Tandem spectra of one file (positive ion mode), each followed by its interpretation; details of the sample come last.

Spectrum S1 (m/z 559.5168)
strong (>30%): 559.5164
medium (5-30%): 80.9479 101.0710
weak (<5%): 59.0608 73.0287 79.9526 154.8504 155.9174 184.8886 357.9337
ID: Ion formula C34H68N2NaO2+; adduct and structure open. Another ion of the same compound would help confirm this. tR 5.7 min.

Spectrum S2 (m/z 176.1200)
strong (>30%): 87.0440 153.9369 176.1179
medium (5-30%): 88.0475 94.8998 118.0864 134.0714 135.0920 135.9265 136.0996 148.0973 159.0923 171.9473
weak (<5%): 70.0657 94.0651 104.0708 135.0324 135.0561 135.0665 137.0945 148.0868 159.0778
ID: Fragments with one fitting formula: 94.0651 C6H8N+, 70.0657 C4H8N+. tR 5.7 min.

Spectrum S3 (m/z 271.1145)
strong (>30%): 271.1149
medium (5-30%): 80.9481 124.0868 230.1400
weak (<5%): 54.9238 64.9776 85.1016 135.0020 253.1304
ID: Reads as inorganic or metal-containing ion. A better scan would help confirm this. Confidence 0.76. tR 5.7 min.

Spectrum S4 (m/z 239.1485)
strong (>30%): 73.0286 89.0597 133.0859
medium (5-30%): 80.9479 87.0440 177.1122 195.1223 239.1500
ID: [M+H]+ of C10H22O6, probably pentaethylene glycol, OCCOCCOCCOCCOCCO. Likely class: Organooxygen compounds. Confidence 0.88. tR 5.7 min.
Peaks:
73.0286 C3H5O2+
87.0440 C4H7O2+
89.0597 C4H9O2+
133.0859 C6H13O3+
177.1122 C8H17O4+
195.1223 C8H19O5+
239.1500 C10H23O6+ precursor
Chance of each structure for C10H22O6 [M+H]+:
pentaethylene glycol, OCCOCCOCCOCCOCCO (88%)
other (12%)

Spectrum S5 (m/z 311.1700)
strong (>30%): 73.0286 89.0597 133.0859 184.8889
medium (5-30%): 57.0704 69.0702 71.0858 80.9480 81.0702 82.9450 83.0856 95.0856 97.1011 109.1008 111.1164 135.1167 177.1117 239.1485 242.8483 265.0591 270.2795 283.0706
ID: Tentatively O=COCCOCCOCCOCCOCCOCCO (C13H26O8, [M+H]+). Confidence 0.59. tR 5.7 min.
Peaks:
57.0704 C4H9+
69.0702 C5H9+
71.0858 C5H11+
73.0286 C3H5O2+
81.0702 C6H9+
83.0856 C6H11+
89.0597 C4H9O2+
95.0856 C7H11+
97.1011 C7H13+
109.1008 C8H13+
111.1164 C8H15+
133.0859 C6H13O3+
135.1167 C10H15+
177.1117 C8H17O4+
239.1485 C10H23O6+
Chance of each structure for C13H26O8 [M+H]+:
O=COCCOCCOCCOCCOCCOCCO (59%)
O=C(O)CCOCCOCCOCCOCCOCCO (4%)
other (37%)

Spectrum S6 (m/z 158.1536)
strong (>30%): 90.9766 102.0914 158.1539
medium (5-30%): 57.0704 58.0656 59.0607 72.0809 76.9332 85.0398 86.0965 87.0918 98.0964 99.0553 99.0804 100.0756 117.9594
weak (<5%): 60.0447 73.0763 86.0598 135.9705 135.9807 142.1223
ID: Tentative composition C9H20NO+. tR 5.8 min.

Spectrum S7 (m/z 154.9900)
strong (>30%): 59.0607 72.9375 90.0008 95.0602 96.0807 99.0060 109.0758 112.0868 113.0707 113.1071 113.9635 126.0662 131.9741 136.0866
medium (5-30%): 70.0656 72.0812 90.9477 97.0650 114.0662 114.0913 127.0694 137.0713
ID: Likely iron adduct ion: FeC4H7N2O+. Confidence 0.93. tR 5.8 min.

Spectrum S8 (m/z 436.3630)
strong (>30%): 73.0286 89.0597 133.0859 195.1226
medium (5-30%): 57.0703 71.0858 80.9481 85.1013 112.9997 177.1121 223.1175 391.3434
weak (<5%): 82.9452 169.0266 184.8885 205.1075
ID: Likely formula C23H46O6 ([M+NH4]+, ion C23H50NO6+). Likely class: Carboxylic acids and derivatives. Confidence 0.90. tR 5.8 min.
Peaks:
57.0703 C4H9+
71.0858 C5H11+
73.0286 C3H5O2+
85.1013 C6H13+
195.1226 C8H19O5+
205.1075 C9H17O5+
223.1175 C9H19O6+
391.3434 C22H47O5+
Chance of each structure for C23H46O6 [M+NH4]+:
CCCCCCCCCCCCCCOCCOCCOCCOCCOC=O (in silico) (21%)
other (79%)

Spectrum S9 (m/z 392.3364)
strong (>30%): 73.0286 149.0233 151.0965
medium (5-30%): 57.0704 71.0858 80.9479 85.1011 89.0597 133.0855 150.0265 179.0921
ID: Likely formula C21H42O5 ([M+NH4]+, ion C21H46NO5+). Confidence 0.78. tR 5.8 min.
Peaks:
57.0704 C4H9+
71.0858 C5H11+
73.0286 C3H5O2+
85.1011 C6H13+
151.0965 C6H15O4+
179.0921 C7H15O5+
Chance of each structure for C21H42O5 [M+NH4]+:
CCCCCCCCCCCCCCOCCOCCOCCOC=O (in silico) (19%)
other (81%)

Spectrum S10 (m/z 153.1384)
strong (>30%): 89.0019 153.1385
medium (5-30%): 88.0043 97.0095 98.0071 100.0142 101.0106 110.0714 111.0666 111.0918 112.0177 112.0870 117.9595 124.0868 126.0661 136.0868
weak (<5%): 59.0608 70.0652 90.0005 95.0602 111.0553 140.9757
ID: Tentative composition C9H17N2+. A better scan would help confirm this. tR 5.8 min.

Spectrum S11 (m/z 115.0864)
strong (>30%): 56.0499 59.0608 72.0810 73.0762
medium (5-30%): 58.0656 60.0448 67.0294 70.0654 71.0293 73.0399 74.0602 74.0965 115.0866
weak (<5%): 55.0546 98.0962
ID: Likely formula C5H10N2O ([M+H]+, ion C5H11N2O+). Confidence 0.89. tR 5.8 min.
Peaks:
55.0546 C4H7+
56.0499 C3H6N+
58.0656 C3H8N+
59.0608 C2H7N2+
60.0448 C2H6NO+
67.0294 C3H3N2+
70.0654 C4H8N+
72.0810 C4H10N+
73.0399 C2H5N2O+
73.0762 C3H9N2+
74.0602 C3H8NO+
115.0866 C5H11N2O+ precursor
Chance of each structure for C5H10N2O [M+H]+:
N-(1-aminopropylidene)acetamide, CCC(N)=NC(C)=O (6%)
N-ethanimidoyl-N-methylacetamide, CC(=N)N(C)C(C)=O (5%)
other (89%)

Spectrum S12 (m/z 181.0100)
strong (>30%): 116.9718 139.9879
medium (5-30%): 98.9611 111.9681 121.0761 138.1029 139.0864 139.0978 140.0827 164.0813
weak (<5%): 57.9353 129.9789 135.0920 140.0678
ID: Reads as inorganic or metal-containing ion. A better scan would help confirm this. Confidence 0.78. tR 5.8 min.

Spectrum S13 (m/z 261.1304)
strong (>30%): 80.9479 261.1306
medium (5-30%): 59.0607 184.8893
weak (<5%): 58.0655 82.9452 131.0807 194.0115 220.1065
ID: Ion formula C10H22NaO6+; adduct and structure open. Another ion of the same compound would help confirm this. tR 5.9 min.

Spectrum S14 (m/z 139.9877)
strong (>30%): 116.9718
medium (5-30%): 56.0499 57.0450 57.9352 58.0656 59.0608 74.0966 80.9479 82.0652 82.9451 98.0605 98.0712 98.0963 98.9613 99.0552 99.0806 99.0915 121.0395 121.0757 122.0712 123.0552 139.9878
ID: Likely nickel adduct ion: NiC4H6N2+. Confidence 0.60. tR 5.9 min.

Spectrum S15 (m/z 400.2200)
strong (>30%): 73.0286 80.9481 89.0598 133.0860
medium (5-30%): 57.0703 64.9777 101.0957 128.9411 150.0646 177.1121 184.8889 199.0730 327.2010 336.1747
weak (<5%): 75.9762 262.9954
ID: Fragments with one fitting formula: 89.0598 C4H9O2+, 73.0286 C3H5O2+, 57.0703 C4H9+. Commonly read as 89.0598 (polyethylene glycol unit), though other structures fit. tR 5.9 min.

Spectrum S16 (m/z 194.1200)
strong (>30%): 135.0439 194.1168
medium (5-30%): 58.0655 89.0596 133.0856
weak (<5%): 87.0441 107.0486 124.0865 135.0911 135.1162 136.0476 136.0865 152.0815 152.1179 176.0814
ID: Likely formula C11H15NO2 ([M+H]+, ion C11H16NO2+). Confidence 0.89. tR 5.9 min.
Peaks:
58.0655 C3H8N+
87.0441 C4H7O2+
107.0486 C7H7O+
135.0439 C8H7O2+
135.1162 C10H15+
194.1168 C11H16NO2+ precursor

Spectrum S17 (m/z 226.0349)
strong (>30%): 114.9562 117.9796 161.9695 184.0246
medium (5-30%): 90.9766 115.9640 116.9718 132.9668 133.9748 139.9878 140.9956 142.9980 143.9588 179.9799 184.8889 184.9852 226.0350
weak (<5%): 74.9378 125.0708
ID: Reads as inorganic or metal-containing ion. A better scan would help confirm this. Confidence 0.78. tR 5.9 min.

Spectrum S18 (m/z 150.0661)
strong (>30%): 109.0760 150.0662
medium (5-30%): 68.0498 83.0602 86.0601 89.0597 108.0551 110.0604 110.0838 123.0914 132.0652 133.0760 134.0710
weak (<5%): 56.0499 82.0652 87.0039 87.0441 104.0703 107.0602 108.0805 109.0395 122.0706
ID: Tentative composition C7H8N3O+. tR 5.9 min.

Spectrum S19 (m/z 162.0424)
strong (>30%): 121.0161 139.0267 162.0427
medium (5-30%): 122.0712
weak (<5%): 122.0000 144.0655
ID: Likely calcium adduct ion: CaC2H10N4O2+. Confidence 0.67. tR 5.9 min.

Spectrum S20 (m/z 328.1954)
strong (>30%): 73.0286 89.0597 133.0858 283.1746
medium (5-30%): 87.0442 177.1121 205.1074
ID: [M+NH4]+ of C13H26O8, probably O=COCCOCCOCCOCCOCCOCCO. Likely class: Carboxylic acids and derivatives. Confidence 0.75. tR 5.9 min.
Peaks:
73.0286 C3H5O2+
87.0442 C4H7O2+
89.0597 C4H9O2+
133.0858 C6H13O3+
177.1121 C8H17O4+
283.1746 C12H27O7+
Chance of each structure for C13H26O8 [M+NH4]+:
O=COCCOCCOCCOCCOCCOCCO (75%)
other (25%)

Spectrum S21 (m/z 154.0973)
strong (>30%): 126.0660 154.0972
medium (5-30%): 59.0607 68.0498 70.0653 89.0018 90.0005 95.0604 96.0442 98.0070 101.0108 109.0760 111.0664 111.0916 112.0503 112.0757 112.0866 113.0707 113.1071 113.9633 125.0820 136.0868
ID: Likely formula C7H11N3O ([M+H]+, ion C7H12N3O+). Confidence 0.85. tR 5.9 min.
Peaks:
59.0607 C2H7N2+
68.0498 C4H6N+
70.0653 C4H8N+
95.0604 C5H7N2+
96.0442 C5H6NO+
109.0760 C6H9N2+
111.0916 C6H11N2+
112.0503 C4H6N3O+
112.0757 C6H10NO+
112.0866 C5H10N3+
113.0707 C5H9N2O+
126.0660 C5H8N3O+
136.0868 C7H10N3+
154.0972 C7H12N3O+ precursor
Chance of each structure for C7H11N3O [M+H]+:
N-Acetylhistamine, CC(=O)NCCc1c[nH]cn1 (24%)
other (76%)

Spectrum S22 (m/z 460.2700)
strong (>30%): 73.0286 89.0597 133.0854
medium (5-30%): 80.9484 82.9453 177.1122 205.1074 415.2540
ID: Formula candidates: C26H38NO6+, score 0.28. Fragments with one fitting formula: 89.0597 C4H9O2+, 73.0286 C3H5O2+. Commonly read as 89.0597 (polyethylene glycol unit), though other structures fit. tR 5.9 min.

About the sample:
Source given for the study: environmental samples
Acquired on: Q Exactive
Preparation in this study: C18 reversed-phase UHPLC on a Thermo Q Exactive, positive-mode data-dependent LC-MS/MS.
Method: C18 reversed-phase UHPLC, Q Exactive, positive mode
Title: EMP 500 Metabolomics
Keywords: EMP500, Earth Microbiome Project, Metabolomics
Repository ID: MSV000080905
